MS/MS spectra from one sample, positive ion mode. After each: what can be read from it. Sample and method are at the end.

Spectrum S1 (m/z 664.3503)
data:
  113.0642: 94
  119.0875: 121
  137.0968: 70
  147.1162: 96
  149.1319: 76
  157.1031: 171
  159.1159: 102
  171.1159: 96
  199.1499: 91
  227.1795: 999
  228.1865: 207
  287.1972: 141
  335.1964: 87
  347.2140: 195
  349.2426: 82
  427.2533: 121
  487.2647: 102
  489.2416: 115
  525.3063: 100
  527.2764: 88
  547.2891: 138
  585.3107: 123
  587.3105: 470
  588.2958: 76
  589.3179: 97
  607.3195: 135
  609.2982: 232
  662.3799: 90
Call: No formula scored well. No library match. Retention 344 s.

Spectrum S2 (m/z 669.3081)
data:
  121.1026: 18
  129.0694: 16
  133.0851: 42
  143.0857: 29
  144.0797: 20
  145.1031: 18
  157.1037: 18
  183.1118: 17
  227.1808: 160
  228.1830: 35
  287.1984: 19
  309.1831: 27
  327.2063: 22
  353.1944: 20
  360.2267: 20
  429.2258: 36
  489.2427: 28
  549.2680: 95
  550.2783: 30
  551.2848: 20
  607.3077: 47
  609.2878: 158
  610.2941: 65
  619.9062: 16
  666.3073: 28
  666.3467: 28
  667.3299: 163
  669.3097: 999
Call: Ion formula probably C31H50NaO14+. This scan alone may not settle the call. Retention 346 s.

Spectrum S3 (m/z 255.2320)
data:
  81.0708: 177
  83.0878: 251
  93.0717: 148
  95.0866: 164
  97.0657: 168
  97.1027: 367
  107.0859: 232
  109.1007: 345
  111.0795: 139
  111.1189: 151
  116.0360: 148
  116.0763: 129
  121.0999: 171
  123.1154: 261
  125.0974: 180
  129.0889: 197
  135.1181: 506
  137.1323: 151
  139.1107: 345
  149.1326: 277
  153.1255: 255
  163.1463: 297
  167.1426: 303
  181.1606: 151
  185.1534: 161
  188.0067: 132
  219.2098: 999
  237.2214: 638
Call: Ion formula C16H31O2+; adduct and structure open. This scan alone may not settle the call. Retention 347 s.

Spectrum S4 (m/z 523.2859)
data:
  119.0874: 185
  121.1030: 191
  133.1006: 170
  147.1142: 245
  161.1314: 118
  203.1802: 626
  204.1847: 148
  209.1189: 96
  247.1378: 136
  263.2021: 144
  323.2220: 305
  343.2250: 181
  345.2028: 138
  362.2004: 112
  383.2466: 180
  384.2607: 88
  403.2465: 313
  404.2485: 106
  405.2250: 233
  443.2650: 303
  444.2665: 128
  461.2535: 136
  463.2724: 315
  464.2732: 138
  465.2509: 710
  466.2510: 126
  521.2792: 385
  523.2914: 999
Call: Ion C26H44NaO9+, likely [M+Na]+ of C26H44O9; structure open. Retention 348 s.

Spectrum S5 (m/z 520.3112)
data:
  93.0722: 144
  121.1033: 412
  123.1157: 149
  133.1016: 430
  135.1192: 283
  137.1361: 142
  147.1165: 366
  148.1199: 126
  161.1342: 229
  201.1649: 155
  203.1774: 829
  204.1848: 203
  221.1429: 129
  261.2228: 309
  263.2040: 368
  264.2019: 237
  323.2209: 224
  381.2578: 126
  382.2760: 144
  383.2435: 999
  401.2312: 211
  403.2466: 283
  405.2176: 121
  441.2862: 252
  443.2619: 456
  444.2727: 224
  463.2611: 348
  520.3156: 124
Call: Ion formula C25H46NO10+; adduct and structure open. This scan alone may not settle the call. Retention 349 s.

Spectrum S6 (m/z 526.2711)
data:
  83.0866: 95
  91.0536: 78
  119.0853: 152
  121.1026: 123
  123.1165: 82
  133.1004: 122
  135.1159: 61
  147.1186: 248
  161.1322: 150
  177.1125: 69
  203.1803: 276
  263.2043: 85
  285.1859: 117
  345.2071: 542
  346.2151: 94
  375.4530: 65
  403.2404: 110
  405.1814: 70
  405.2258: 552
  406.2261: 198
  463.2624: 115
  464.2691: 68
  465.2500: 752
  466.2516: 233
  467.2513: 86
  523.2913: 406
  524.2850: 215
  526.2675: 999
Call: Low-mass fragments fit 147.1186 C11H15+, 121.1026 C9H13+, 83.0866 C6H11+. No formula scored well. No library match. Retention 350 s.

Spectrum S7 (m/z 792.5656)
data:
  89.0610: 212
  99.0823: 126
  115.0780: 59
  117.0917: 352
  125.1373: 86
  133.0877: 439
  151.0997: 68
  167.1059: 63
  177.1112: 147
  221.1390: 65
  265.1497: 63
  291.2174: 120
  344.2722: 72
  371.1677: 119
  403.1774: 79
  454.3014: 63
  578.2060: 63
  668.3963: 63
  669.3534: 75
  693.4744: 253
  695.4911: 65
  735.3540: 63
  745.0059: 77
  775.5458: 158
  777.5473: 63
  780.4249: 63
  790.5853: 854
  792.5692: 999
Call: Losses from the precursor: NH3 to 775.5458. Low-mass fragments fit 89.0610 C4H9O2+. Commonly read as 89.0610 (polyethylene glycol unit), though other structures fit. No formula scored well. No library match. Retention 350 s.

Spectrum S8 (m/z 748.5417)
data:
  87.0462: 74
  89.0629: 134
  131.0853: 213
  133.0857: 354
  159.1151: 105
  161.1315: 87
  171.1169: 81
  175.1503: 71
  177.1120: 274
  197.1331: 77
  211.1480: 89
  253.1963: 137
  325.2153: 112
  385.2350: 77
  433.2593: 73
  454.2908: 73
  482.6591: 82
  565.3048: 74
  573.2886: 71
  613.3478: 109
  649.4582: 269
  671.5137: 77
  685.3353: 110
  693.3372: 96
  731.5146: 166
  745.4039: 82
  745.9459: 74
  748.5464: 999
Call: Ion formula probably C36H78NO14+. This scan alone may not settle the call. Retention 351 s.

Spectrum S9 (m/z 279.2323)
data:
  81.0718: 336
  82.0743: 27
  83.0863: 39  # C6H11+
  95.0863: 410  # C7H11+
  96.0894: 60
  97.1014: 67  # C7H13+
  107.0859: 67  # C8H11+
  109.1020: 205  # C8H13+
  121.1031: 31
  123.1174: 182  # C9H15+
  124.1195: 37
  133.1011: 73  # C10H13+
  137.1332: 108  # C10H17+
  138.1356: 39
  145.0982: 36
  149.0937: 39
  149.1356: 36
  151.1501: 110
  161.1278: 28
  177.1307: 35
  179.1404: 31
  183.1373: 28
  191.1462: 34
  195.1344: 83
  209.1508: 90
  223.1703: 111  # C14H23O2+ (C4H8 lost)
  261.2216: 48  # C18H29O+ (H2O lost)
  279.2325: 999  # C18H31O2+ precursor
Call: Ion formula C18H31O2+; adduct and structure open. Likely class: Fatty Acyls. Retention 351 s.

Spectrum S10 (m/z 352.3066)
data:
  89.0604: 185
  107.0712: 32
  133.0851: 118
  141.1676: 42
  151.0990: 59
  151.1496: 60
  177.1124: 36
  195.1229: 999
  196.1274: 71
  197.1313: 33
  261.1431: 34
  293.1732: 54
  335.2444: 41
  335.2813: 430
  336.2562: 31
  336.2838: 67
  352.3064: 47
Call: Ion formula probably C18H42NO5+. This scan alone may not settle the call. Retention 351 s.

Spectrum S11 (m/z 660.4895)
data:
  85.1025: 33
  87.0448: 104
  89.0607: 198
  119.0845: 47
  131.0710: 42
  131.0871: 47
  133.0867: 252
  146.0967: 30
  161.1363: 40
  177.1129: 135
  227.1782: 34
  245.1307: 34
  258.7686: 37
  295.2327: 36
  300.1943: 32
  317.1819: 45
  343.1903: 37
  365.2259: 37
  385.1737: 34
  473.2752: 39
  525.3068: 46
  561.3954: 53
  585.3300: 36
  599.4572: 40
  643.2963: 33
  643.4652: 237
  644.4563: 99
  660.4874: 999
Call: Losses from the precursor: NH3 to 643.4652. Low-mass fragments fit 146.0967 C10H12N+, 131.0871 C10H11+, 89.0607 C4H9O2+, 87.0448 C4H7O2+, 85.1025 C6H13+. Commonly read as 89.0607 (polyethylene glycol unit), though other structures fit. No formula scored well. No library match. Retention 351 s.

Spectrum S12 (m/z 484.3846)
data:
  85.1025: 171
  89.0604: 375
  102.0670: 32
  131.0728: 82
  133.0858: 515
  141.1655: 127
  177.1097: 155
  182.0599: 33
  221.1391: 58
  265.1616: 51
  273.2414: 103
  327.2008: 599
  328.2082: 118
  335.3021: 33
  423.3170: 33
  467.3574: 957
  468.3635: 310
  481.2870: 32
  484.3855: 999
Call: Ion formula probably C24H54NO8+. This scan alone may not settle the call. Retention 353 s.

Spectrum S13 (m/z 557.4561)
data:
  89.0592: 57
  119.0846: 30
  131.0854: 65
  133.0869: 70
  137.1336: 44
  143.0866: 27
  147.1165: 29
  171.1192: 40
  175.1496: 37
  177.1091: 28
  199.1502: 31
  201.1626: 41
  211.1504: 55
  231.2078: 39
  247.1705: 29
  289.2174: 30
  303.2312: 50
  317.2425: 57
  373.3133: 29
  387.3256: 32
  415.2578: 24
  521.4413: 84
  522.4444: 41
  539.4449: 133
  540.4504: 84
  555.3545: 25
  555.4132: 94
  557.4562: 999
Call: Low-mass fragments fit 143.0866 C11H11+, 137.1336 C10H17+, 133.0869 C6H13O3+. Commonly read as 133.0869 (polyethylene glycol unit), though other structures fit. No formula scored well. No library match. Retention 354 s.

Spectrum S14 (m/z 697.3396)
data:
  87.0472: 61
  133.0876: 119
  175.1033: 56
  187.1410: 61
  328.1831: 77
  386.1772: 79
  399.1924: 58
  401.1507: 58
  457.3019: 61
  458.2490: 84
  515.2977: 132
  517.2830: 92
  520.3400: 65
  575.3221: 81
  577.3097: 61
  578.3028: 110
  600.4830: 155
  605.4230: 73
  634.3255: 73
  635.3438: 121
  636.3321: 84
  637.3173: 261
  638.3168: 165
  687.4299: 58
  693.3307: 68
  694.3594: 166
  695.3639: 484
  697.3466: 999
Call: Ion formula probably C33H54NaO14+. This scan alone may not settle the call. Retention 356 s.

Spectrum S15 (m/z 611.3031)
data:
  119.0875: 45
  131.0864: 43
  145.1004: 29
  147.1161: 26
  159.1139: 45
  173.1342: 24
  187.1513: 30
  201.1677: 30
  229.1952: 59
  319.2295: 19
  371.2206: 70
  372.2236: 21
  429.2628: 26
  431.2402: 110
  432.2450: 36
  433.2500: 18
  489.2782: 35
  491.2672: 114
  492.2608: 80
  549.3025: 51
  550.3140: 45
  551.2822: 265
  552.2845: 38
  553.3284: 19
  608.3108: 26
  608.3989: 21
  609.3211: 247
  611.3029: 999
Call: Losses from the precursor: C6H12O6 to 431.2402. Low-mass fragments fit 173.1342 C13H17+, 159.1139 C7H15N2O2+, 131.0864 C10H11+. No formula scored well. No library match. Retention 357 s.

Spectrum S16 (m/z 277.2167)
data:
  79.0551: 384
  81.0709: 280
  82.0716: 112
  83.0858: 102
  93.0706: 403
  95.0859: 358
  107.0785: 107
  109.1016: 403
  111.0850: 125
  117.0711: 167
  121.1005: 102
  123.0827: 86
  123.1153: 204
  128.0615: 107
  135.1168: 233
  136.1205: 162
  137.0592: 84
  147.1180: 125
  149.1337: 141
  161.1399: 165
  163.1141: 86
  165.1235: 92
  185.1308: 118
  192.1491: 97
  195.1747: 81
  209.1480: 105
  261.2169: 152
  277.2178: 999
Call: Ion formula C18H29O2+; adduct and structure open. Retention 359 s.

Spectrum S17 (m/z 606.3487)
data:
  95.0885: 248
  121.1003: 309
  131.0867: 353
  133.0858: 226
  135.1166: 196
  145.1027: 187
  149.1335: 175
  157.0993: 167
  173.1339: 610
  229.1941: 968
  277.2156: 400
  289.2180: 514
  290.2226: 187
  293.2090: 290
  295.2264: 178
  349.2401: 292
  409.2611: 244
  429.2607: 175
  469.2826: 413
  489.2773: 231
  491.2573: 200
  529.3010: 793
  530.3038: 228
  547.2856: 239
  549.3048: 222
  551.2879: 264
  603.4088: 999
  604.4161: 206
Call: Ion formula probably C29H52NO12+. This scan alone may not settle the call. Retention 359 s.

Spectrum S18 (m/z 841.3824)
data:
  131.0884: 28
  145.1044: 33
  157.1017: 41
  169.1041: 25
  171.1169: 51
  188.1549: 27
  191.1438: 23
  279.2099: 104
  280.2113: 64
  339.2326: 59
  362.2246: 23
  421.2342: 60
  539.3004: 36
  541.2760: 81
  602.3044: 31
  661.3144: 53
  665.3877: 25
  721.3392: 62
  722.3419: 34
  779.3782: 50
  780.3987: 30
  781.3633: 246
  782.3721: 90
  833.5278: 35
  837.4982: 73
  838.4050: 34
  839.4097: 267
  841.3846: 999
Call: Ion formula probably C39H62NaO18+. Another ion of the same compound would help confirm this. Retention 361 s.

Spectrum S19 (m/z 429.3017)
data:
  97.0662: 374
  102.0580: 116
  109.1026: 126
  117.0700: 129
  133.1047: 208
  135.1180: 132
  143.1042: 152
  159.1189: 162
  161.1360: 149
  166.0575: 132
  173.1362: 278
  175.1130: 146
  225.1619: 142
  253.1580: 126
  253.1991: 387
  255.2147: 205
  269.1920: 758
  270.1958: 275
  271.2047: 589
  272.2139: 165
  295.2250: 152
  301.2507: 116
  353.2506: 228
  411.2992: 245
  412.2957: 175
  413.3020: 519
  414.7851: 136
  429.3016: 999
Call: Ion formula probably C27H41O4+. Retention 361 s.

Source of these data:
Organism: Homo sapiens
MS platform: maXis impact HD
Study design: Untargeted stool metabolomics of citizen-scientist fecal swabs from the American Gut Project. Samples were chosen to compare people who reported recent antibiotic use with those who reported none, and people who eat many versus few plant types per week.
Extract: 90% ethanol-water
Method: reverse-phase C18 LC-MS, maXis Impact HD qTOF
Material: stool (fecal swab)
Project: American Gut Phase 1 - Metabolomics
